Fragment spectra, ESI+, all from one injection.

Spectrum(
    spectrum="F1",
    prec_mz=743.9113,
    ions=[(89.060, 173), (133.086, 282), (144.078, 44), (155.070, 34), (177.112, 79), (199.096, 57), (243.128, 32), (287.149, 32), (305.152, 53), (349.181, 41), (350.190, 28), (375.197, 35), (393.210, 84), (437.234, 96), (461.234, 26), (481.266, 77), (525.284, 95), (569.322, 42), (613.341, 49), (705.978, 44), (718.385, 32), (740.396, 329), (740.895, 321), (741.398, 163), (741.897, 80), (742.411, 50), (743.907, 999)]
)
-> Low-mass fragments fit 155.070 C8H11O3+, 89.060 C4H9O2+. Commonly read as 89.060 (polyethylene glycol unit), though other structures fit. Formula: undetermined. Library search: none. Retention time: 241 s.

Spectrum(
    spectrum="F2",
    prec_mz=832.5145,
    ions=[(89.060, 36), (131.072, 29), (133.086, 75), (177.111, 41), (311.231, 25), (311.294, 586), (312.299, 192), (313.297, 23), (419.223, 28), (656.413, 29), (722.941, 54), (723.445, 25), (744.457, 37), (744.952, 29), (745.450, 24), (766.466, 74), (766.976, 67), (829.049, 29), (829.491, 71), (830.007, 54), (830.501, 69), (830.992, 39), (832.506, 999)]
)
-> Low-mass fragments fit 133.086 C6H13O3+, 89.060 C4H9O2+. Formula: undetermined. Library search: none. Retention time: 489 s.

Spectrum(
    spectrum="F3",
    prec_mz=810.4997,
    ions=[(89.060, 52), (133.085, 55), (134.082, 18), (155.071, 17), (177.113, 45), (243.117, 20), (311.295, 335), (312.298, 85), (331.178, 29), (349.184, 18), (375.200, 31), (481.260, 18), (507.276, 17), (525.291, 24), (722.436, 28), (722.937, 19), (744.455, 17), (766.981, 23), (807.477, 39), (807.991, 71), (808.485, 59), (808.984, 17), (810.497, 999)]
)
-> Low-mass fragments fit 155.071 C8H11O3+, 89.060 C4H9O2+. Commonly read as 89.060 (polyethylene glycol unit), though other structures fit. Formula: undetermined. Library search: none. Retention time: 483 s.

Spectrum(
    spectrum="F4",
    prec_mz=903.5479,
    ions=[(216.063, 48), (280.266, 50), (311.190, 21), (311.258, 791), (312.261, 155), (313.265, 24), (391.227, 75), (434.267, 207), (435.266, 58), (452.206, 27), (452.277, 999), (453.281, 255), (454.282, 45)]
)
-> Best ion formula, uncertain: C42H85N2O14P2+. Class: Glycerophospholipids. (p = 0.82). Retention time: 365 s.
Assigned peaks: 311.258 C19H35O3+; 216.063 C5H15NO6P+

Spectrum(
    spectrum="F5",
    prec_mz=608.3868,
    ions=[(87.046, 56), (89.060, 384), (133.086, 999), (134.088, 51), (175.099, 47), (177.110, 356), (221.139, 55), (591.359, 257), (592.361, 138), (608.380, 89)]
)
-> [M+NH4]+ of C26H54O14, probably HO-PEG13-OH, OCCOCCOCCOCCOCCOCCOCCOCCOCCOCCOCCOCCOCCO. Class: Organooxygen compounds. (p = 0.84). Retention time: 204 s.
Assigned peaks: 608.380 precursor; 591.359 C26H55O14+ loss of NH3; 221.139 C10H21O5+ (*CCOCCOCCOCCOCCO); 133.086 C6H13O3+ (*CCOCCOCCO); 89.060 C4H9O2+ (*CCOCCO)
Possible structures for C26H54O14 [M+NH4]+ (probability): HO-PEG13-OH, OCCOCCOCCOCCOCCOCCOCCOCCOCCOCCOCCOCCOCCO (0.84); none of these (0.16)

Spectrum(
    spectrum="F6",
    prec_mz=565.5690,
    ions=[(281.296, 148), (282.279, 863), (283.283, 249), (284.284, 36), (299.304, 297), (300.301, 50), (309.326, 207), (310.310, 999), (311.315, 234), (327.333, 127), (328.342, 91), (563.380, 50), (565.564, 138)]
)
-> Likely N-[2-(hexadecanoylamino)ethyl]octadecanamide, CCCCCCCCCCCCCCCCCC(=O)NCCNC(=O)CCCCCCCCCCCCCCC or a close isomer (C36H72N2O2, [M+H]+). Class: Fatty Acyls. (p = 0.73). Retention time: 557 s.
Assigned peaks: 565.564 precursor; 310.310 C20H40NO+; 309.326 C20H41N2+; 299.304 C18H39N2O+; 282.279 C18H36NO+; 281.296 C18H37N2+
Possible structures for C36H72N2O2 [M+H]+ (probability): N-[2-(hexadecanoylamino)ethyl]octadecanamide, CCCCCCCCCCCCCCCCCC(=O)NCCNC(=O)CCCCCCCCCCCCCCC (0.73); none of these (0.27)

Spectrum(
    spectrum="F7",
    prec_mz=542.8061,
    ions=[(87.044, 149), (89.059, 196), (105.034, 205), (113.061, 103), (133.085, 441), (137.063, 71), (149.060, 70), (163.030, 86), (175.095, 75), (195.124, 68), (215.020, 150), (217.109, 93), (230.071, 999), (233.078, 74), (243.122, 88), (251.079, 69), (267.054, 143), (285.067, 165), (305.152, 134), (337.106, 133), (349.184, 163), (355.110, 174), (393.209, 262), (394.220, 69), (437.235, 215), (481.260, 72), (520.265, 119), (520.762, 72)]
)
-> Low-mass fragments fit 89.059 C4H9O2+, 87.044 C4H7O2+. Commonly read as 89.059 (polyethylene glycol unit), though other structures fit. Formula: undetermined. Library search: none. Retention time: 222 s.

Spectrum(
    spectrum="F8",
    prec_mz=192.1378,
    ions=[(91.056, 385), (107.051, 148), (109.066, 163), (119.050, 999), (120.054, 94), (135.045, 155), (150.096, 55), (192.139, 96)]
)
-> Ion formula C12H18NO+; adduct and structure open. Class: Benzene and substituted derivatives. This scan alone may not settle the call. (p = 0.92). Retention time: 283 s.
Assigned peaks: 192.139 precursor; 119.050 C8H7O+ loss of C4H11N

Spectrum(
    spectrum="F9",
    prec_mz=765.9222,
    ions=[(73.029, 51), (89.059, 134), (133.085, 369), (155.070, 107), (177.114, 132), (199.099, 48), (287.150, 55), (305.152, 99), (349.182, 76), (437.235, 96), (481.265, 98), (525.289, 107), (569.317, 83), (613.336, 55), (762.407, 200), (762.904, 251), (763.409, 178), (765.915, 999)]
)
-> Low-mass fragments fit 89.059 C4H9O2+, 73.029 C3H5O2+. Commonly read as 89.059 (polyethylene glycol unit), though other structures fit. Formula: undetermined. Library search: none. Retention time: 243 s.

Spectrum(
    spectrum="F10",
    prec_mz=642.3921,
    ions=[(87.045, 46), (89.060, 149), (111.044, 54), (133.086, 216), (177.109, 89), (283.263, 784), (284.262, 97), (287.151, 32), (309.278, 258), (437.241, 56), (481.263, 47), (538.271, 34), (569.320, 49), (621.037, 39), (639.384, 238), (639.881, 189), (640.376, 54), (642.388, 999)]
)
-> Low-mass fragments fit 89.060 C4H9O2+, 87.045 C4H7O2+. Commonly read as 89.060 (polyethylene glycol unit), though other structures fit. Formula: undetermined. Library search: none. Retention time: 453 s.

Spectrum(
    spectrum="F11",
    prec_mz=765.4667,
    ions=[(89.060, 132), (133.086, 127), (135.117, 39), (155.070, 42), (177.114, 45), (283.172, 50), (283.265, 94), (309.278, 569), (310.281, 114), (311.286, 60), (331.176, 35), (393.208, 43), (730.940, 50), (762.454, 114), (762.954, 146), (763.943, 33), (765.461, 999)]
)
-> Low-mass fragments fit 155.070 C8H11O3+, 135.117 C10H15+, 133.086 C6H13O3+, 89.060 C4H9O2+. Commonly read as 133.086 (polyethylene glycol unit), 89.060 (polyethylene glycol unit), though other structures fit. Formula: undetermined. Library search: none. Retention time: 462 s.

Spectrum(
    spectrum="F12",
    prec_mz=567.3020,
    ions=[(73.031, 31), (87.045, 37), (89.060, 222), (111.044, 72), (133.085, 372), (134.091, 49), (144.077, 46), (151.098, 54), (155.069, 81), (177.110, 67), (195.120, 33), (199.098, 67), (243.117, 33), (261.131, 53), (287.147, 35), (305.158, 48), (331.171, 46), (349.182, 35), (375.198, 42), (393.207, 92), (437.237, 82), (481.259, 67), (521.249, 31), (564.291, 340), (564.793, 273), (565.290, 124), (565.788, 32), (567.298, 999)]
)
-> Low-mass fragments fit 89.060 C4H9O2+, 87.045 C4H7O2+. Commonly read as 89.060 (polyethylene glycol unit), though other structures fit. Formula: undetermined. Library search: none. Retention time: 225 s.

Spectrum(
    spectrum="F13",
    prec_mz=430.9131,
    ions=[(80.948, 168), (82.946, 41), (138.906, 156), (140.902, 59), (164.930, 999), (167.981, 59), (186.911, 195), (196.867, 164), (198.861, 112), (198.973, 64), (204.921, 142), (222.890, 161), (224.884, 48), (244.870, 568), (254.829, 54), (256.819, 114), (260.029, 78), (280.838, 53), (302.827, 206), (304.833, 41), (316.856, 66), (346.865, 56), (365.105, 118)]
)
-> Likely inorganic or metal-containing ion. (p = 0.80). Retention time: 15 s.

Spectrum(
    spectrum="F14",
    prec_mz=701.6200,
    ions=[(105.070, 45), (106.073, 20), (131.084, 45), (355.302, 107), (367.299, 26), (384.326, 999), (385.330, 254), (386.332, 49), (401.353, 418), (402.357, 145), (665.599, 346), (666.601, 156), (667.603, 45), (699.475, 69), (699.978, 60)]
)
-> Best ion formula, uncertain: C44H81N2O4+. Class: Fatty Acyls. (p = 0.67). Retention time: 544 s.
Assigned peaks: 665.599 C44H77N2O2+ loss of 2 H2O; 401.353 C26H45N2O+; 384.326 C26H42NO+; 105.070 C8H9+
Possible structures for C44H80N2O4 [M+H]+ (probability): CCCCCCC(O)CCCCCCCCCCC(=O)NCc1cccc(CNC(=O)CCCCCCCCCCC(O)CCCCCC)c1 (0.28); CCCCCCC(O)CCCCCCCCCCC(=O)NCc1ccc(CNC(=O)CCCCCCCCCCC(O)CCCCCC)cc1 (0.17); CCCCCCCC(O)CCCCCCCCCC(=O)NCc1cccc(CNC(=O)CCCCCCCCCC(O)CCCCCCC)c1 (0.03); none of these (0.52)

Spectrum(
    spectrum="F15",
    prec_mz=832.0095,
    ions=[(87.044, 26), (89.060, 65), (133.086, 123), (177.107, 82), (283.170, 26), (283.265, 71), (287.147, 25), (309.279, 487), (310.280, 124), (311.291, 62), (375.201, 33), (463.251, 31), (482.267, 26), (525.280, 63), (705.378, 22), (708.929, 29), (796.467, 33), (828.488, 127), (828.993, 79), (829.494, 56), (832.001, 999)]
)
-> Low-mass fragments fit 89.060 C4H9O2+, 87.044 C4H7O2+. Formula: undetermined. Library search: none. Retention time: 458 s.

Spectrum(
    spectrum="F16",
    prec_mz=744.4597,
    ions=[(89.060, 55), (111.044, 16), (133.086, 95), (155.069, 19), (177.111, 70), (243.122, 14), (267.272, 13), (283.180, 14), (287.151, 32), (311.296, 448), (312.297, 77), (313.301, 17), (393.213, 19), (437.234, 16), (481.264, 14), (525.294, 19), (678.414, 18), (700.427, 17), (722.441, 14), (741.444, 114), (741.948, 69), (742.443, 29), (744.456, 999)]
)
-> Low-mass fragments fit 133.086 C6H13O3+, 89.060 C4H9O2+. Commonly read as 133.086 (polyethylene glycol unit), though other structures fit. Formula: undetermined. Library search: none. Retention time: 485 s.

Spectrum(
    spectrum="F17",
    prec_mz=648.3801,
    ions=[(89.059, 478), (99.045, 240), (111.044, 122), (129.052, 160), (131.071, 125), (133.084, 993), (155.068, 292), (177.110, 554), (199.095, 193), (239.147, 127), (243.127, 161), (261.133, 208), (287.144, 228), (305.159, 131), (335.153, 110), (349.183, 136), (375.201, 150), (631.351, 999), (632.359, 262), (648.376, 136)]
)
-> Ion C28H58NO15+, likely [M+NH4]+ of C28H54O15; structure open. Retention time: 203 s.

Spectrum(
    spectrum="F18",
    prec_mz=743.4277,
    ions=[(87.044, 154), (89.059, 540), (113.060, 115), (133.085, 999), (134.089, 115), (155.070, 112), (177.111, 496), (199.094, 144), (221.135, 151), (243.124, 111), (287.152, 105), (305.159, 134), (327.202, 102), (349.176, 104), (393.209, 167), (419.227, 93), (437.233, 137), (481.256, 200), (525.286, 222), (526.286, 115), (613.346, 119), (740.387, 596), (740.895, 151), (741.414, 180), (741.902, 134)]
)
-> Low-mass fragments fit 113.060 C6H9O2+, 89.059 C4H9O2+, 87.044 C4H7O2+. Commonly read as 89.059 (polyethylene glycol unit), though other structures fit. Formula: undetermined. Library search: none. Retention time: 242 s.

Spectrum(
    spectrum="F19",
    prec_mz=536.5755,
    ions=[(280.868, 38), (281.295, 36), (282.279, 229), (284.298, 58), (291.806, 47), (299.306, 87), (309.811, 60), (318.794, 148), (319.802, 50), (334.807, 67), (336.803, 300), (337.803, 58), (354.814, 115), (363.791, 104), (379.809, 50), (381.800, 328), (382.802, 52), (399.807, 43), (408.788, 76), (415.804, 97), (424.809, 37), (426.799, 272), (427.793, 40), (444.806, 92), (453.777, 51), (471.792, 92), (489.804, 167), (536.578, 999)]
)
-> Likely inorganic or metal-containing ion. (p = 0.80). Retention time: 723 s.

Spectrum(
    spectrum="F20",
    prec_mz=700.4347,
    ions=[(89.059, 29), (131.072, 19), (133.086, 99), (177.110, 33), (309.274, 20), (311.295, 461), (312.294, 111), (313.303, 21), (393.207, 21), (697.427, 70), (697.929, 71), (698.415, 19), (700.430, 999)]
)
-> Low-mass fragments fit 133.086 C6H13O3+, 89.059 C4H9O2+. Commonly read as 133.086 (polyethylene glycol unit), though other structures fit. Formula: undetermined. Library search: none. Retention time: 487 s.

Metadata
Source: Leptospira
Mass spectrometer: maXis
Study design: Three Leptospira strains were grown in two media, a minimal medium and a medium with vitamin B12, to compare their metabolite profiles. Blanks and standard mixes were run alongside the cultures.
Method: C18 LC-MS/MS positive mode, maXis
Strain: Manilae
Medium: minimal medium
Data set: Leptospira-media-test
